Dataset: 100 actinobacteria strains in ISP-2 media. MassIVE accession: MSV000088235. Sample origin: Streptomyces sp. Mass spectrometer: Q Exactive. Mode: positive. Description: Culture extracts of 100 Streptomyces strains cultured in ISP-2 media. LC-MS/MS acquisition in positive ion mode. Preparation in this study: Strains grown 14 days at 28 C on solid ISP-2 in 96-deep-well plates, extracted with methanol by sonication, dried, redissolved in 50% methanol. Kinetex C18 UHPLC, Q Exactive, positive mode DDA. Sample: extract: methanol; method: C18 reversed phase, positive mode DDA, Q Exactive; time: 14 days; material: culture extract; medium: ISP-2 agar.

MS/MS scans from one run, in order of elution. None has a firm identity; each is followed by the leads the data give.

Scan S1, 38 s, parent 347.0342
347.034 | 100.0 [C10H16N2NaO6S2+ (precursor)]
217.992 | 75.4 [C5H9NNaO3S2+]
201.123 | 39.6
152.032 | 26.6 [C5H7NNaO3+]
305.024 | 21.0 [C8H14N2NaO5S2+ loss of C2H2O]
186.020 | 16.3
184.004 | 15.8
229.118 | 15.0
259.018 | 9.5 [C7H12N2NaO3S2+ loss of C3H4O3]
147.113 | 5.9 [C6H15N2O2+]
300.090 | 4.7
154.086 | 4.5 [C8H12NO2+]
100.039 | 3.7 [C4H6NO2+]
Annotation: [M+Na]+ of C10H16N2O6S2; best candidate, uncertain: N,N'-Diacetyl-L-cystine, CC(=O)NC(CSSCC(NC(C)=O)C(=O)O)C(=O)O. Likely class: Carboxylic acids and derivatives.
Possible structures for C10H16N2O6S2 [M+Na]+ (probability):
N,N'-Diacetyl-L-cystine, CC(=O)NC(CSSCC(NC(C)=O)C(=O)O)C(=O)O, p=66%
other, p=34%

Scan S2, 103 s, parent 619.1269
303.048 | 100.0 [C13H12NaO7+]
321.058 | 75.3 [C13H14NaO8+]
277.068 | 19.3 [C12H14NaO6+]
304.051 | 7.9
322.062 | 5.5
Annotation: Tentative composition C26H28NaO16+.

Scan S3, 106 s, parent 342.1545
342.155 | 100.0 [C16H24NO7+ (precursor)]
196.097 | 58.7 [C10H14NO3+]
137.060 | 19.4 [C8H9O2+]
154.086 | 17.9 [C8H12NO2+]
102.091 | 13.9 [C5H12NO+]
228.123 | 9.5 [C11H18NO4+]
216.123 | 4.6 [C10H18NO4+]
129.055 | 3.5 [C6H9O3+]
197.100 | 2.7
Annotation: Tentative composition C16H24NO7+.

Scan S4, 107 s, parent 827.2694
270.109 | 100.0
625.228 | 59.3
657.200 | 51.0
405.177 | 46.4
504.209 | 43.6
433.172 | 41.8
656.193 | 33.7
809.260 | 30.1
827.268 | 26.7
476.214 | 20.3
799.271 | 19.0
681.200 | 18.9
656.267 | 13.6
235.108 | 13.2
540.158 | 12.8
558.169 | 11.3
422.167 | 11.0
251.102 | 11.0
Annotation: Mass differences fit H2O to 809.260. Formula: undetermined. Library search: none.

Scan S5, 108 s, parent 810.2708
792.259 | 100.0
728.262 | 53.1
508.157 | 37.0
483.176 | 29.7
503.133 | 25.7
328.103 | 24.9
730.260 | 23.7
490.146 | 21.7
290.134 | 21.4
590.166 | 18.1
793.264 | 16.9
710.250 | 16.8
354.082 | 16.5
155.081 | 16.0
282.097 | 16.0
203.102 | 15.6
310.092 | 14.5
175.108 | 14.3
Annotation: Mass differences fit H2O to 792.259. Formula: undetermined. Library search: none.

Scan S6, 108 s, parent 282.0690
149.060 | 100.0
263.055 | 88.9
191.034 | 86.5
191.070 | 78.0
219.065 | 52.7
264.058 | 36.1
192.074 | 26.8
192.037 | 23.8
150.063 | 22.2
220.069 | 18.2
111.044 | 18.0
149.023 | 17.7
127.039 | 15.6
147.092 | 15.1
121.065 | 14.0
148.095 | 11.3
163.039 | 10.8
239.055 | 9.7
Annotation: Low-mass fragments fit 127.039 C6H7O3+. Formula: undetermined. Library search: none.

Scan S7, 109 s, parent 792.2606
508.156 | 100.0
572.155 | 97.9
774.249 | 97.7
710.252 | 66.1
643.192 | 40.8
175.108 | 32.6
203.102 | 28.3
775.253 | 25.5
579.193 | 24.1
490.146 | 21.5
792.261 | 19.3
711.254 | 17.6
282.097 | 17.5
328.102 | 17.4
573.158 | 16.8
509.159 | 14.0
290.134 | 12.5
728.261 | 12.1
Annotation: Mass differences fit H2O to 774.249. Formula: undetermined. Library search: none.

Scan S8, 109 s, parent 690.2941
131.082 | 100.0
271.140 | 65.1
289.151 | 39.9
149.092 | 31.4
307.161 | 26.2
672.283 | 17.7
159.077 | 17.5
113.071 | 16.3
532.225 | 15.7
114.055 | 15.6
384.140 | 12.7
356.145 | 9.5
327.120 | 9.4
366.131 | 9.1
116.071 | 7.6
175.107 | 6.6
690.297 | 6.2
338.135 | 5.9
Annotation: Mass differences fit H2O to 672.283. Low-mass fragments fit 159.077 C6H11N2O3+, 149.092 C5H13N2O3+, 131.082 C5H11N2O2+, 116.071 C5H10NO2+, 114.055 C5H8NO2+, 113.071 C5H9N2O+. Formula: undetermined. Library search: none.
